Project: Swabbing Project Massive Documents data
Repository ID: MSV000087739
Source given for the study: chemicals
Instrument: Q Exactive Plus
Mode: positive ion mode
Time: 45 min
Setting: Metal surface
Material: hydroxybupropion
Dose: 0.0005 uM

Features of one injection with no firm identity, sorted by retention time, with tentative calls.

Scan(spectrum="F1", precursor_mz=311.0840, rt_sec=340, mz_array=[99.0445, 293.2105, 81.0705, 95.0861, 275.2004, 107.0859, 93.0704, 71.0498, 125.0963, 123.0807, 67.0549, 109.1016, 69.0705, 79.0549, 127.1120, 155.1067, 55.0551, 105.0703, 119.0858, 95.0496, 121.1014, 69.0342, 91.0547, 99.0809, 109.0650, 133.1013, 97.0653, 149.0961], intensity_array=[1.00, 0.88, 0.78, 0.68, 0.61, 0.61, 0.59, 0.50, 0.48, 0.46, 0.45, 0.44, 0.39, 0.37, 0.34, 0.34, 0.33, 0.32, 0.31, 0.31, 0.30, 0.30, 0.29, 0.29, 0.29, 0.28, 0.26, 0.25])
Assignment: Low-mass fragments fit 119.0858 C9H11+, 109.1016 C8H13+, 107.0859 C8H11+, 105.0703 C8H9+, 95.0861 C7H11+, 93.0704 C7H9+, 91.0547 C7H7+, 81.0705 C6H9+, 79.0549 C6H7+, 71.0498 C4H7O+, 69.0705 C5H9+, 69.0342 C4H5O+, 67.0549 C5H7+, 55.0551 C4H7+. Commonly read as 91.0547 (benzyl or tropylium), though other structures fit.

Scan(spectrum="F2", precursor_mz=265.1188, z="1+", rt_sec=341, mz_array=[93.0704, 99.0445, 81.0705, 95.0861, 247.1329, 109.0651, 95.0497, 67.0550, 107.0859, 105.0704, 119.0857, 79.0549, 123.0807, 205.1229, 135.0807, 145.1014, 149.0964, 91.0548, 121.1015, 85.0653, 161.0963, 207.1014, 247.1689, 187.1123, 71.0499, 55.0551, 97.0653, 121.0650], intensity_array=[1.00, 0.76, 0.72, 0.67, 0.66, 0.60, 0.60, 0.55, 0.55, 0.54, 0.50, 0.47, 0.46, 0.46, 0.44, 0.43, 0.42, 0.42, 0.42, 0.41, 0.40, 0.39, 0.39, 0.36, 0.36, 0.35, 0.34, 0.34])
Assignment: Tentative composition C13H17N2O4+. A better scan would help confirm this.
Peak formulas, by exact mass: m/z 207.1014 C12H15O3+ (loss of CH2N2O); m/z 161.0963 C11H13O+ (loss of C2H4N2O3); m/z 149.0964 C10H13O+ (loss of C3H4N2O3); m/z 145.1014 C11H13+ (loss of C2H4N2O4); m/z 135.0807 C9H11O+ (loss of C4H6N2O3); m/z 123.0807 C8H11O+ (loss of C5H6N2O3); m/z 121.1015 C9H13+ (loss of C4H4N2O4); m/z 121.0650 C8H9O+ (loss of C5H8N2O3); m/z 119.0857 C9H11+ (loss of C4H6N2O4); m/z 109.0651 C7H9O+ (loss of C6H8N2O3); m/z 107.0859 C8H11+ (loss of C5H6N2O4); m/z 105.0704 C8H9+ (loss of C5H8N2O4); m/z 99.0445 C5H7O2+ (loss of C8H10N2O2); m/z 97.0653 C6H9O+ (loss of C7H8N2O3); m/z 95.0861 C7H11+ (loss of C6H6N2O4); m/z 95.0497 C6H7O+ (loss of C7H10N2O3); m/z 93.0704 C7H9+ (loss of C6H8N2O4); m/z 91.0548 C7H7+ (loss of C6H10N2O4); m/z 85.0653 C5H9O+ (loss of C8H8N2O3); m/z 81.0705 C6H9+ (loss of C7H8N2O4); m/z 79.0549 C6H7+ (loss of C7H10N2O4); m/z 71.0499 C4H7O+ (loss of C9H10N2O3); m/z 67.0550 C5H7+ (loss of C8H10N2O4); m/z 55.0551 C4H7+
Ranked candidates for C13H16N2O4 [M+H]+: Phenylacetylglutamine, NC(=O)CCC(NC(=O)Cc1ccccc1)C(=O)O, p=17%; other, p=83%

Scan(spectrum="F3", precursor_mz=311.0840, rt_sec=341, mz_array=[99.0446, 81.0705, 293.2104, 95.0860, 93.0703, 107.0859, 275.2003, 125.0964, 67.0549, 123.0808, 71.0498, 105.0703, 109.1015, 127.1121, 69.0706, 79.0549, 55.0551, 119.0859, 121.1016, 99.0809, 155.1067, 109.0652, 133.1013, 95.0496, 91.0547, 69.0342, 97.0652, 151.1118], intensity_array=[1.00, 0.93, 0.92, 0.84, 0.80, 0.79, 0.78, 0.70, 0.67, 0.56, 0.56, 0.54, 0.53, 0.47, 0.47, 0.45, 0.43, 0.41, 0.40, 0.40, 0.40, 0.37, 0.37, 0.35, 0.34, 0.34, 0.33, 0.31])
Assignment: Low-mass fragments fit 119.0859 C9H11+, 109.1015 C8H13+, 107.0859 C8H11+, 105.0703 C8H9+, 95.0860 C7H11+, 93.0703 C7H9+, 91.0547 C7H7+, 81.0705 C6H9+, 79.0549 C6H7+, 71.0498 C4H7O+, 69.0706 C5H9+, 69.0342 C4H5O+, 67.0549 C5H7+, 55.0551 C4H7+. Commonly read as 91.0547 (benzyl or tropylium), though other structures fit.

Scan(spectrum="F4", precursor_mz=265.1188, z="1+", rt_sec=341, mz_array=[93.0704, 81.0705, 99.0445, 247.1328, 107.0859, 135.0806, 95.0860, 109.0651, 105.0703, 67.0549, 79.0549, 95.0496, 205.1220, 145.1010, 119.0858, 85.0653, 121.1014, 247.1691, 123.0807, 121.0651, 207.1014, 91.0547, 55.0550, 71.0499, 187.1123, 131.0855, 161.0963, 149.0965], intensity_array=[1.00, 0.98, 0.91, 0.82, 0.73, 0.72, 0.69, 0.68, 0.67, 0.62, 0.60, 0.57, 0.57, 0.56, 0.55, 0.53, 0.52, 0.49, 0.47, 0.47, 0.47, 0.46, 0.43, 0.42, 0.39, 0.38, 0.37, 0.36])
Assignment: Tentative composition C13H17N2O4+. A better scan would help confirm this.
Peak formulas, by exact mass: m/z 207.1014 C12H15O3+ (loss of CH2N2O); m/z 161.0963 C11H13O+ (loss of C2H4N2O3); m/z 149.0965 C10H13O+ (loss of C3H4N2O3); m/z 145.1010 C11H13+ (loss of C2H4N2O4); m/z 135.0806 C9H11O+ (loss of C4H6N2O3); m/z 131.0855 C10H11+ (loss of C3H6N2O4); m/z 123.0807 C8H11O+ (loss of C5H6N2O3); m/z 121.1014 C9H13+ (loss of C4H4N2O4); m/z 121.0651 C8H9O+ (loss of C5H8N2O3); m/z 119.0858 C9H11+ (loss of C4H6N2O4); m/z 109.0651 C7H9O+ (loss of C6H8N2O3); m/z 107.0859 C8H11+ (loss of C5H6N2O4); m/z 105.0703 C8H9+ (loss of C5H8N2O4); m/z 99.0445 C5H7O2+ (loss of C8H10N2O2); m/z 95.0860 C7H11+ (loss of C6H6N2O4); m/z 95.0496 C6H7O+ (loss of C7H10N2O3); m/z 93.0704 C7H9+ (loss of C6H8N2O4); m/z 91.0547 C7H7+ (loss of C6H10N2O4); m/z 85.0653 C5H9O+ (loss of C8H8N2O3); m/z 81.0705 C6H9+ (loss of C7H8N2O4); m/z 79.0549 C6H7+ (loss of C7H10N2O4); m/z 71.0499 C4H7O+ (loss of C9H10N2O3); m/z 67.0549 C5H7+ (loss of C8H10N2O4); m/z 55.0550 C4H7+
Ranked candidates for C13H16N2O4 [M+H]+: Phenylacetylglutamine, NC(=O)CCC(NC(=O)Cc1ccccc1)C(=O)O, p=17%; other, p=83%

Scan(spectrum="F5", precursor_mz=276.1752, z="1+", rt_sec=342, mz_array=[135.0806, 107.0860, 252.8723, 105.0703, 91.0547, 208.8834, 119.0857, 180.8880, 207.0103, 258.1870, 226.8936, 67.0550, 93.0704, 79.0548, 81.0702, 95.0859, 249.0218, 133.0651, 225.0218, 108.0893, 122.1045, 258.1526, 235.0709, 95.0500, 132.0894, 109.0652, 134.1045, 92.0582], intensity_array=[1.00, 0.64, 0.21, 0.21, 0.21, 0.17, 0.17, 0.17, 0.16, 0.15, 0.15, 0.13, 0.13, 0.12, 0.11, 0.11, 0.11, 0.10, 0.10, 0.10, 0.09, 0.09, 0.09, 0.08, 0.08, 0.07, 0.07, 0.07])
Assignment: Ion formula C20H22N+; adduct and structure open. A better scan would help confirm this.

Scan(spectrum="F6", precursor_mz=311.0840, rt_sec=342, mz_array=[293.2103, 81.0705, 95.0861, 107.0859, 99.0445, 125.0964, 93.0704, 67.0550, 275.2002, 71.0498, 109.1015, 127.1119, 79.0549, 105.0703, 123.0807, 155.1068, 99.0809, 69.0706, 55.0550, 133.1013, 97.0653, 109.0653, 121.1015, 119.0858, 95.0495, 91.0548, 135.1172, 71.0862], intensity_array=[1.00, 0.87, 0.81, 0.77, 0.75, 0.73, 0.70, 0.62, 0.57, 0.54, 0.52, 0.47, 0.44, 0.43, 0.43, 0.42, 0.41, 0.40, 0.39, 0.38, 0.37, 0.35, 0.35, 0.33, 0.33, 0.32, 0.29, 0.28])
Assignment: Low-mass fragments fit 119.0858 C9H11+, 109.1015 C8H13+, 107.0859 C8H11+, 105.0703 C8H9+, 95.0861 C7H11+, 93.0704 C7H9+, 91.0548 C7H7+, 81.0705 C6H9+, 79.0549 C6H7+, 71.0862 C5H11+, 71.0498 C4H7O+, 69.0706 C5H9+, 67.0550 C5H7+, 55.0550 C4H7+. Commonly read as 91.0548 (benzyl or tropylium), though other structures fit.

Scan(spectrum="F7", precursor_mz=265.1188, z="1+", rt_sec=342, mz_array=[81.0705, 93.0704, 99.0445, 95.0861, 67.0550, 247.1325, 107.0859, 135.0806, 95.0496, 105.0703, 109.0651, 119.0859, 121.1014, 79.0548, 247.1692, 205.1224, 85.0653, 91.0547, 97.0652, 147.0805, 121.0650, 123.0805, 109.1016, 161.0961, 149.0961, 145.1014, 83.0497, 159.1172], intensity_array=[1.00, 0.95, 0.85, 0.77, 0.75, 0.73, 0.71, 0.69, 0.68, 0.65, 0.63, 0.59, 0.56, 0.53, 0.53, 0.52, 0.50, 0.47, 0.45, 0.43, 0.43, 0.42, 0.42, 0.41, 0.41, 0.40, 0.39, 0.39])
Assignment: Tentative composition C13H17N2O4+. A better scan would help confirm this.
Peak formulas, by exact mass: m/z 161.0961 C11H13O+ (loss of C2H4N2O3); m/z 159.1172 C12H15+ (loss of CH2N2O4); m/z 149.0961 C10H13O+ (loss of C3H4N2O3); m/z 147.0805 C10H11O+ (loss of C3H6N2O3); m/z 145.1014 C11H13+ (loss of C2H4N2O4); m/z 135.0806 C9H11O+ (loss of C4H6N2O3); m/z 123.0805 C8H11O+ (loss of C5H6N2O3); m/z 121.1014 C9H13+ (loss of C4H4N2O4); m/z 121.0650 C8H9O+ (loss of C5H8N2O3); m/z 119.0859 C9H11+ (loss of C4H6N2O4); m/z 109.1016 C8H13+ (loss of C5H4N2O4); m/z 109.0651 C7H9O+ (loss of C6H8N2O3); m/z 107.0859 C8H11+ (loss of C5H6N2O4); m/z 105.0703 C8H9+ (loss of C5H8N2O4); m/z 99.0445 C5H7O2+ (loss of C8H10N2O2); m/z 97.0652 C6H9O+ (loss of C7H8N2O3); m/z 95.0861 C7H11+ (loss of C6H6N2O4); m/z 95.0496 C6H7O+ (loss of C7H10N2O3); m/z 93.0704 C7H9+ (loss of C6H8N2O4); m/z 91.0547 C7H7+ (loss of C6H10N2O4); m/z 85.0653 C5H9O+ (loss of C8H8N2O3); m/z 83.0497 C5H7O+ (loss of C8H10N2O3); m/z 81.0705 C6H9+ (loss of C7H8N2O4); m/z 79.0548 C6H7+ (loss of C7H10N2O4); m/z 67.0550 C5H7+ (loss of C8H10N2O4)
Ranked candidates for C13H16N2O4 [M+H]+: Phenylacetylglutamine, NC(=O)CCC(NC(=O)Cc1ccccc1)C(=O)O, p=17%; other, p=83%

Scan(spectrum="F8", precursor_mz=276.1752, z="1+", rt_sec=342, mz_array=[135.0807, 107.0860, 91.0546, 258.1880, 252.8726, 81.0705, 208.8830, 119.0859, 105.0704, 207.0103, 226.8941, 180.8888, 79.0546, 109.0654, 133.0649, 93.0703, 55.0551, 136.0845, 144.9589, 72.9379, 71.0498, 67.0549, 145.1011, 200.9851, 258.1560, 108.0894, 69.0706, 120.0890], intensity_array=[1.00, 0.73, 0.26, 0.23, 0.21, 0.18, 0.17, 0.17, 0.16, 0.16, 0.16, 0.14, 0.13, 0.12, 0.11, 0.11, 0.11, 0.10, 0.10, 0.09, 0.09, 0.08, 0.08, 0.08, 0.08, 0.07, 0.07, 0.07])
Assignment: Ion formula C20H22N+; adduct and structure open. A better scan would help confirm this.

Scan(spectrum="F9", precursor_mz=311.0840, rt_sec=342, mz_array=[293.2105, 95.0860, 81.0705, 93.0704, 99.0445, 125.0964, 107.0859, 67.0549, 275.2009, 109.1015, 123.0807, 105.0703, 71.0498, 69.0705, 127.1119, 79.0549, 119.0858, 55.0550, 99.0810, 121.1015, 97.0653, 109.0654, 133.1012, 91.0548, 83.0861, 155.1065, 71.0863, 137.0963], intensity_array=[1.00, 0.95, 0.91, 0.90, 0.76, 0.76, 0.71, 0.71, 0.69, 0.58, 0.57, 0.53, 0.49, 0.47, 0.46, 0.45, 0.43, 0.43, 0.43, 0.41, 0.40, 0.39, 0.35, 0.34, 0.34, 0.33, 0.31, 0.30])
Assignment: Low-mass fragments fit 119.0858 C9H11+, 109.1015 C8H13+, 109.0654 C7H9O+, 107.0859 C8H11+, 105.0703 C8H9+, 95.0860 C7H11+, 93.0704 C7H9+, 91.0548 C7H7+, 83.0861 C6H11+, 81.0705 C6H9+, 79.0549 C6H7+, 71.0863 C5H11+, 71.0498 C4H7O+, 69.0705 C5H9+, 67.0549 C5H7+, 55.0550 C4H7+. Commonly read as 91.0548 (benzyl or tropylium), though other structures fit.

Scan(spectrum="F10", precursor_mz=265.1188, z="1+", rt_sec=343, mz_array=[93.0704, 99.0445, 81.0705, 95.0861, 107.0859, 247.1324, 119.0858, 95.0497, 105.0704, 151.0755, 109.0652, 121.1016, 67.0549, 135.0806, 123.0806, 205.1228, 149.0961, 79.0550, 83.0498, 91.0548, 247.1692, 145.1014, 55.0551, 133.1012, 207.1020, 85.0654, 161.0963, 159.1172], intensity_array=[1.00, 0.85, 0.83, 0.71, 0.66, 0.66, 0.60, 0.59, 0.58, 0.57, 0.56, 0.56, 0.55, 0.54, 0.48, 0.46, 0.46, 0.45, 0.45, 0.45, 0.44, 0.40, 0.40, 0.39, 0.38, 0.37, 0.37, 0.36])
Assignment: Tentative composition C13H17N2O4+. A better scan would help confirm this.
Peak formulas, by exact mass: m/z 207.1020 C12H15O3+ (loss of CH2N2O); m/z 161.0963 C11H13O+ (loss of C2H4N2O3); m/z 159.1172 C12H15+ (loss of CH2N2O4); m/z 151.0755 C9H11O2+ (loss of C4H6N2O2); m/z 149.0961 C10H13O+ (loss of C3H4N2O3); m/z 145.1014 C11H13+ (loss of C2H4N2O4); m/z 135.0806 C9H11O+ (loss of C4H6N2O3); m/z 133.1012 C10H13+ (loss of C3H4N2O4); m/z 123.0806 C8H11O+ (loss of C5H6N2O3); m/z 121.1016 C9H13+ (loss of C4H4N2O4); m/z 119.0858 C9H11+ (loss of C4H6N2O4); m/z 109.0652 C7H9O+ (loss of C6H8N2O3); m/z 107.0859 C8H11+ (loss of C5H6N2O4); m/z 105.0704 C8H9+ (loss of C5H8N2O4); m/z 99.0445 C5H7O2+ (loss of C8H10N2O2); m/z 95.0861 C7H11+ (loss of C6H6N2O4); m/z 95.0497 C6H7O+ (loss of C7H10N2O3); m/z 93.0704 C7H9+ (loss of C6H8N2O4); m/z 91.0548 C7H7+ (loss of C6H10N2O4); m/z 85.0654 C5H9O+ (loss of C8H8N2O3); m/z 83.0498 C5H7O+ (loss of C8H10N2O3); m/z 81.0705 C6H9+ (loss of C7H8N2O4); m/z 79.0550 C6H7+ (loss of C7H10N2O4); m/z 67.0549 C5H7+ (loss of C8H10N2O4); m/z 55.0551 C4H7+
Ranked candidates for C13H16N2O4 [M+H]+: Phenylacetylglutamine, NC(=O)CCC(NC(=O)Cc1ccccc1)C(=O)O, p=17%; other, p=83%

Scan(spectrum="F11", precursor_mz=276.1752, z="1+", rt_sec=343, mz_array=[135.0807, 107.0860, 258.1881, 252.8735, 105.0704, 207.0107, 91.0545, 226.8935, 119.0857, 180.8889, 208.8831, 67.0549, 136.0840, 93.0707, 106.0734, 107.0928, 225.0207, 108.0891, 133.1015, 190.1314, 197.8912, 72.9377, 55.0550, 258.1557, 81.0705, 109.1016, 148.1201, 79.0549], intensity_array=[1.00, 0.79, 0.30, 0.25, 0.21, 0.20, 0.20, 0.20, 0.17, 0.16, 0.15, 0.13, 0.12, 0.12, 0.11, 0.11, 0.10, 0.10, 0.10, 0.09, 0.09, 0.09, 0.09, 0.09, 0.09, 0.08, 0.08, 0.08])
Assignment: Ion formula C20H22N+; adduct and structure open. A better scan would help confirm this.

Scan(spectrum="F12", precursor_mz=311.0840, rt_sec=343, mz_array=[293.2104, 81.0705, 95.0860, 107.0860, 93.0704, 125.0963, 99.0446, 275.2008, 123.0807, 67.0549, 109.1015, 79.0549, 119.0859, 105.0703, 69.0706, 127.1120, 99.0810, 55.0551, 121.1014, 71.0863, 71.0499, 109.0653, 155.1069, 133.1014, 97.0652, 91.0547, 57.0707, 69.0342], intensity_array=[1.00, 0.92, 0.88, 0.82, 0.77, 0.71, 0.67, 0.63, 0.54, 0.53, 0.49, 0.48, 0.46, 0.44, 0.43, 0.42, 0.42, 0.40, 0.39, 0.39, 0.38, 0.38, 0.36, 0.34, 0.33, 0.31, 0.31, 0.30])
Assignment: Low-mass fragments fit 119.0859 C9H11+, 109.1015 C8H13+, 107.0860 C8H11+, 105.0703 C8H9+, 95.0860 C7H11+, 93.0704 C7H9+, 91.0547 C7H7+, 81.0705 C6H9+, 79.0549 C6H7+, 71.0863 C5H11+, 71.0499 C4H7O+, 69.0706 C5H9+, 69.0342 C4H5O+, 67.0549 C5H7+, 57.0707 C4H9+, 55.0551 C4H7+. Commonly read as 91.0547 (benzyl or tropylium), though other structures fit.

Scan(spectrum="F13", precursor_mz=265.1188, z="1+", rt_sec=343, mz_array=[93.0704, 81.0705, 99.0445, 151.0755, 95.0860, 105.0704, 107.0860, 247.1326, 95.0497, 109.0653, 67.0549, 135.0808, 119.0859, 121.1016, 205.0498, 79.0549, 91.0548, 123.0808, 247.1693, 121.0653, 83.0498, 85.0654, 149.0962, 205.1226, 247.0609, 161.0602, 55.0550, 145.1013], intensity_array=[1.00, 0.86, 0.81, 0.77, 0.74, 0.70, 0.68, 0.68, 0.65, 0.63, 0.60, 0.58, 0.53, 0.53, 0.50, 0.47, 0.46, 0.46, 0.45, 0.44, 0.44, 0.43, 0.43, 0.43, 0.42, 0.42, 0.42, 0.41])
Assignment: Ion formula C13H17N2O4+; adduct and structure open. A better scan would help confirm this.
Peak formulas, by exact mass: m/z 205.0498 C11H9O4+ (loss of C2H8N2); m/z 161.0602 C10H9O2+ (loss of C3H8N2O2); m/z 151.0755 C9H11O2+ (loss of C4H6N2O2); m/z 149.0962 C10H13O+ (loss of C3H4N2O3); m/z 145.1013 C11H13+ (loss of C2H4N2O4); m/z 135.0808 C9H11O+ (loss of C4H6N2O3); m/z 123.0808 C8H11O+ (loss of C5H6N2O3); m/z 121.1016 C9H13+ (loss of C4H4N2O4); m/z 121.0653 C8H9O+ (loss of C5H8N2O3); m/z 119.0859 C9H11+ (loss of C4H6N2O4); m/z 109.0653 C7H9O+ (loss of C6H8N2O3); m/z 107.0860 C8H11+ (loss of C5H6N2O4); m/z 105.0704 C8H9+ (loss of C5H8N2O4); m/z 99.0445 C5H7O2+ (loss of C8H10N2O2); m/z 95.0860 C7H11+ (loss of C6H6N2O4); m/z 95.0497 C6H7O+ (loss of C7H10N2O3); m/z 93.0704 C7H9+ (loss of C6H8N2O4); m/z 91.0548 C7H7+ (loss of C6H10N2O4); m/z 85.0654 C5H9O+ (loss of C8H8N2O3); m/z 83.0498 C5H7O+ (loss of C8H10N2O3); m/z 81.0705 C6H9+ (loss of C7H8N2O4); m/z 79.0549 C6H7+ (loss of C7H10N2O4); m/z 67.0549 C5H7+ (loss of C8H10N2O4); m/z 55.0550 C4H7+

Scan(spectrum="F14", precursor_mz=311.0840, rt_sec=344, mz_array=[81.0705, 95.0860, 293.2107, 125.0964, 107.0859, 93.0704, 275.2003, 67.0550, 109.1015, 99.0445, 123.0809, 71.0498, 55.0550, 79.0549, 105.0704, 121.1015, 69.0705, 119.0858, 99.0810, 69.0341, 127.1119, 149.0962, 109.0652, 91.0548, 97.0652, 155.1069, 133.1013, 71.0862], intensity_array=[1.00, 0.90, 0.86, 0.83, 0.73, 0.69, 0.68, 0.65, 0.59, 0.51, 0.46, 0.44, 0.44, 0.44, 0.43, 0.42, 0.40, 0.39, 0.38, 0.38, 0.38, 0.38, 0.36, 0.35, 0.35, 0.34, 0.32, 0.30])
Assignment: Low-mass fragments fit 119.0858 C9H11+, 109.1015 C8H13+, 107.0859 C8H11+, 105.0704 C8H9+, 95.0860 C7H11+, 93.0704 C7H9+, 91.0548 C7H7+, 81.0705 C6H9+, 79.0549 C6H7+, 71.0862 C5H11+, 71.0498 C4H7O+, 69.0705 C5H9+, 69.0341 C4H5O+, 67.0550 C5H7+, 55.0550 C4H7+. Commonly read as 91.0548 (benzyl or tropylium), though other structures fit.

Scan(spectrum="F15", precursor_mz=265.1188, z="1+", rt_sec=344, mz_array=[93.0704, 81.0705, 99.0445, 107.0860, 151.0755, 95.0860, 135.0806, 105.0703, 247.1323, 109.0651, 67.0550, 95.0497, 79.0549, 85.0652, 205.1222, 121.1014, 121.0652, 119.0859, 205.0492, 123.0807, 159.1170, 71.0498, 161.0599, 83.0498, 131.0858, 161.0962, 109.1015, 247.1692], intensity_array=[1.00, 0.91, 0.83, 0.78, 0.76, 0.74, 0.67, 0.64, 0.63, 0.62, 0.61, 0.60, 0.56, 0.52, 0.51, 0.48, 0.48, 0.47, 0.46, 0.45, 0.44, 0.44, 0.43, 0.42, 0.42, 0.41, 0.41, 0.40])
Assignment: Tentative composition C13H17N2O4+. A better scan would help confirm this.
Peak formulas, by exact mass: m/z 205.0492 C11H9O4+ (loss of C2H8N2); m/z 161.0962 C11H13O+ (loss of C2H4N2O3); m/z 161.0599 C10H9O2+ (loss of C3H8N2O2); m/z 159.1170 C12H15+ (loss of CH2N2O4); m/z 151.0755 C9H11O2+ (loss of C4H6N2O2); m/z 135.0806 C9H11O+ (loss of C4H6N2O3); m/z 131.0858 C10H11+ (loss of C3H6N2O4); m/z 123.0807 C8H11O+ (loss of C5H6N2O3); m/z 121.1014 C9H13+ (loss of C4H4N2O4); m/z 121.0652 C8H9O+ (loss of C5H8N2O3); m/z 119.0859 C9H11+ (loss of C4H6N2O4); m/z 109.1015 C8H13+ (loss of C5H4N2O4); m/z 109.0651 C7H9O+ (loss of C6H8N2O3); m/z 107.0860 C8H11+ (loss of C5H6N2O4); m/z 105.0703 C8H9+ (loss of C5H8N2O4); m/z 99.0445 C5H7O2+ (loss of C8H10N2O2); m/z 95.0860 C7H11+ (loss of C6H6N2O4); m/z 95.0497 C6H7O+ (loss of C7H10N2O3); m/z 93.0704 C7H9+ (loss of C6H8N2O4); m/z 85.0652 C5H9O+ (loss of C8H8N2O3); m/z 83.0498 C5H7O+ (loss of C8H10N2O3); m/z 81.0705 C6H9+ (loss of C7H8N2O4); m/z 79.0549 C6H7+ (loss of C7H10N2O4); m/z 71.0498 C4H7O+ (loss of C9H10N2O3); m/z 67.0550 C5H7+ (loss of C8H10N2O4)
Ranked candidates for C13H16N2O4 [M+H]+: Phenylacetylglutamine, NC(=O)CCC(NC(=O)Cc1ccccc1)C(=O)O, p=18%; other, p=82%
